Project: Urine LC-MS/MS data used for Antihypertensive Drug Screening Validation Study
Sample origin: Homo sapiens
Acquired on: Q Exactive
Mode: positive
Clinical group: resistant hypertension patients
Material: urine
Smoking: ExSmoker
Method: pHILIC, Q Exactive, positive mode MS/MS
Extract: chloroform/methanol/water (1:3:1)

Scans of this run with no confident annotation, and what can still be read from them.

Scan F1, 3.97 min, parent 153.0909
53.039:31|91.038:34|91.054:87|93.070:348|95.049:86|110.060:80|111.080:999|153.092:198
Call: Low-mass fragments fit 110.060 C6H8NO+, 95.049 C6H7O+, 93.070 C7H9+, 91.054 C7H7+. No formula scored well. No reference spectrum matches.

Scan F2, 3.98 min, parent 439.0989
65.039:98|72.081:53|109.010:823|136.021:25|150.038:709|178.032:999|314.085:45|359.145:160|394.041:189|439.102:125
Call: Low-mass fragments fit 72.081 C4H10N+, 65.039 C5H5+. No formula scored well. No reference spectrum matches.

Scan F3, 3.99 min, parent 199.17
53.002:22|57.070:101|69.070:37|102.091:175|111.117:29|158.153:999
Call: Low-mass fragments fit 57.070 C4H9+. No formula scored well. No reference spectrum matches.

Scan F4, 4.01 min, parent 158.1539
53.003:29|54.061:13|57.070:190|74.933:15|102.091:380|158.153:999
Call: Low-mass fragments fit 102.091 C5H12NO+, 57.070 C4H9+. No formula scored well. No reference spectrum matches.

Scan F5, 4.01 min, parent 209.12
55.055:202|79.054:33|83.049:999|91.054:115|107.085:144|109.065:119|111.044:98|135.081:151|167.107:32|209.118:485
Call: No formula scored well. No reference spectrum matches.

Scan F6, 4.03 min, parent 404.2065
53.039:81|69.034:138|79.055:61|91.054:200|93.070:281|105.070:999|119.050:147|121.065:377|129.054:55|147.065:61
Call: Low-mass fragments fit 147.065 C6H11O4+, 129.054 C6H9O3+, 121.065 C8H9O+, 105.070 C8H9+, 93.070 C7H9+, 91.054 C7H7+, 79.055 C6H7+, 69.034 C4H5O+. No formula scored well. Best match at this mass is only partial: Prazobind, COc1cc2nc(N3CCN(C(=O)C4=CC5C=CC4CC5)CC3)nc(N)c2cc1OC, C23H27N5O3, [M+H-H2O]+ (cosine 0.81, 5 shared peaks).

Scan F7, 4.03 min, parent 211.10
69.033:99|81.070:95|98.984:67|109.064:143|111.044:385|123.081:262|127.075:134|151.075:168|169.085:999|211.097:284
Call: Low-mass fragments fit 81.070 C6H9+. No formula scored well. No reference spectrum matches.

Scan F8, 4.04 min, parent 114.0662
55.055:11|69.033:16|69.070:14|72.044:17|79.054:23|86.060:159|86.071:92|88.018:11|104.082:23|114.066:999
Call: Low-mass fragments fit 86.071 C3H8N3+, 86.060 C4H8NO+, 72.044 C3H6NO+, 69.070 C5H9+, 69.033 C4H5O+, 55.055 C4H7+. No formula scored well. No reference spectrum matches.

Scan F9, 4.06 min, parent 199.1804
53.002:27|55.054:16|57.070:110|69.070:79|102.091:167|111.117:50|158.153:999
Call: Low-mass fragments fit 102.091 C5H12NO+, 69.070 C5H9+, 57.070 C4H9+. No formula scored well. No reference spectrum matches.

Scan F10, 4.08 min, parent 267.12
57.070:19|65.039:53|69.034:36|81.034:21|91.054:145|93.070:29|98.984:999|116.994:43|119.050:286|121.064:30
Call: Low-mass fragments fit 91.054 C7H7+, 65.039 C5H5+. No formula scored well. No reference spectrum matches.

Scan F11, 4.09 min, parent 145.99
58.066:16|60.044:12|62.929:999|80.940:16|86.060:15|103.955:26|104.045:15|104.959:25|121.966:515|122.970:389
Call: Reads as inorganic or metal-containing ion. (p = 0.80)

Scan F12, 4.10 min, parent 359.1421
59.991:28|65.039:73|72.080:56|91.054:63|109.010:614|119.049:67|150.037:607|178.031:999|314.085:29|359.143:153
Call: Low-mass fragments fit 91.054 C7H7+, 72.080 C4H10N+, 65.039 C5H5+. No formula scored well. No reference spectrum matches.

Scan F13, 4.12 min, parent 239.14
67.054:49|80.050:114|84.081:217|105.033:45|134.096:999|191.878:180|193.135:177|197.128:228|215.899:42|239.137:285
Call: Low-mass fragments fit 134.096 C9H12N+, 84.081 C5H10N+, 80.050 C5H6N+. No formula scored well. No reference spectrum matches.

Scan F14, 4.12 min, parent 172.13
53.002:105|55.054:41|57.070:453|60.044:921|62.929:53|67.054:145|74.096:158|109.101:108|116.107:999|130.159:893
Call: Low-mass fragments fit 116.107 C6H14NO+, 74.096 C4H12N+. No formula scored well. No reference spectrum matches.

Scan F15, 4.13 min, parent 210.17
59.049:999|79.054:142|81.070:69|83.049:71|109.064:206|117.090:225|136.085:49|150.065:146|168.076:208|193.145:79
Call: No formula scored well. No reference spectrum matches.

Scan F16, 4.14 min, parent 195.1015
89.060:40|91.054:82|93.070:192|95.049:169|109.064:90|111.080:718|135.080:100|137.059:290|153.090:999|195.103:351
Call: Low-mass fragments fit 109.064 C7H9O+, 93.070 C7H9+, 91.054 C7H7+. No formula scored well. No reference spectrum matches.

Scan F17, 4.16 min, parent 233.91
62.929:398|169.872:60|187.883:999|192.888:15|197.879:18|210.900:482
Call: Reads as inorganic or metal-containing ion. (p = 0.80)

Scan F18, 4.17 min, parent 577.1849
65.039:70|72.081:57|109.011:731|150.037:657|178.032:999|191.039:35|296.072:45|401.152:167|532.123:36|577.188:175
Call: Low-mass fragments fit 72.081 C4H10N+, 65.039 C5H5+. No formula scored well. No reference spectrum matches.

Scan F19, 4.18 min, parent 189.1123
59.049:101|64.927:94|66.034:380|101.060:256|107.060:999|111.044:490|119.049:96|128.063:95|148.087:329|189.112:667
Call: Low-mass fragments fit 148.087 C8H10N3+, 107.060 C6H7N2+, 101.060 C5H9O2+, 66.034 C4H4N+, 59.049 C3H7O+. No formula scored well. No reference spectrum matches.

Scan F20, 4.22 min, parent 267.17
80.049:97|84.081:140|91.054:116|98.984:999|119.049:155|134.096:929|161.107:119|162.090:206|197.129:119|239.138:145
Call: Low-mass fragments fit 134.096 C9H12N+, 91.054 C7H7+, 84.081 C5H10N+, 80.049 C5H6N+. No formula scored well. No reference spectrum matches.

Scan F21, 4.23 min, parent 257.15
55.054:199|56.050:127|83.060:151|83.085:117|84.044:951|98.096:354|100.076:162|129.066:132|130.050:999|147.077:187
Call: Low-mass fragments fit 147.077 C5H11N2O3+, 130.050 C5H8NO3+, 129.066 C5H9N2O2+, 100.076 C5H10NO+, 98.096 C6H12N+, 84.044 C4H6NO+, 83.085 C6H11+, 83.060 C4H7N2+, 56.050 C3H6N+, 55.054 C4H7+. No formula scored well. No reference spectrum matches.

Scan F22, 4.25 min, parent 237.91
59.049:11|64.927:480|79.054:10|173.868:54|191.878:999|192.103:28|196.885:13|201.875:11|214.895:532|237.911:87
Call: Reads as inorganic or metal-containing ion. (p = 0.80)

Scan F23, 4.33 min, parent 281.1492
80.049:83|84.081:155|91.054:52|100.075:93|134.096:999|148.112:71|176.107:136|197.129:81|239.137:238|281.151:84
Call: Low-mass fragments fit 148.112 C10H14N+, 134.096 C9H12N+, 100.075 C5H10NO+, 91.054 C7H7+, 84.081 C5H10N+, 80.049 C5H6N+. No formula scored well. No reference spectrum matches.

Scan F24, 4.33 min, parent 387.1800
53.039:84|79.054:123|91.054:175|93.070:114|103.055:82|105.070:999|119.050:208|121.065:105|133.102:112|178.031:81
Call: Low-mass fragments fit 133.102 C10H13+, 121.065 C8H9O+, 105.070 C8H9+, 103.055 C8H7+, 93.070 C7H9+, 91.054 C7H7+, 79.054 C6H7+, 53.039 C4H5+. No formula scored well. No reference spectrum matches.

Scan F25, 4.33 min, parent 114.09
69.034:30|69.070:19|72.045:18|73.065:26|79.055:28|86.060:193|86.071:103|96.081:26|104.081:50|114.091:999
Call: Low-mass fragments fit 96.081 C6H10N+, 86.071 C3H8N3+, 86.060 C4H8NO+, 73.065 C4H9O+, 72.045 C3H6NO+, 69.070 C5H9+, 69.034 C4H5O+. No formula scored well. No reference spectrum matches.

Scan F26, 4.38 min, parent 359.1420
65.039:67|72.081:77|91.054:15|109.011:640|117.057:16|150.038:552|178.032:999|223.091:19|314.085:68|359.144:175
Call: Low-mass fragments fit 72.081 C4H10N+, 65.039 C5H5+. No formula scored well. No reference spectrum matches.

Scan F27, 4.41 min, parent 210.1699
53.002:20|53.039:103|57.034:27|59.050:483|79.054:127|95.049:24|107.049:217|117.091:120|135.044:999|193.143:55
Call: No formula scored well. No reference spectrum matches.

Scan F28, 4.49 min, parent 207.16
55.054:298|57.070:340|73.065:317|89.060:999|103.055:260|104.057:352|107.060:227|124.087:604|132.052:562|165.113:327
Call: Low-mass fragments fit 165.113 C8H13N4+, 124.087 C6H10N3+, 107.060 C6H7N2+, 89.060 C4H9O2+, 73.065 C4H9O+, 57.070 C4H9+. No formula scored well. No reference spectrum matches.

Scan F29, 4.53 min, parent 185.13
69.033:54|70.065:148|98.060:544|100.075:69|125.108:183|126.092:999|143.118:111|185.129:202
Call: Low-mass fragments fit 126.092 C7H12NO+, 125.108 C7H13N2+, 100.075 C5H10NO+, 98.060 C5H8NO+, 70.065 C4H8N+, 69.033 C4H5O+. No formula scored well. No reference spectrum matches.

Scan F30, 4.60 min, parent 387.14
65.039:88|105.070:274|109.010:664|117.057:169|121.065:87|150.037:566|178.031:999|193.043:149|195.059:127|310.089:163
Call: Low-mass fragments fit 121.065 C8H9O+, 105.070 C8H9+, 65.039 C5H5+. No formula scored well. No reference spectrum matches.
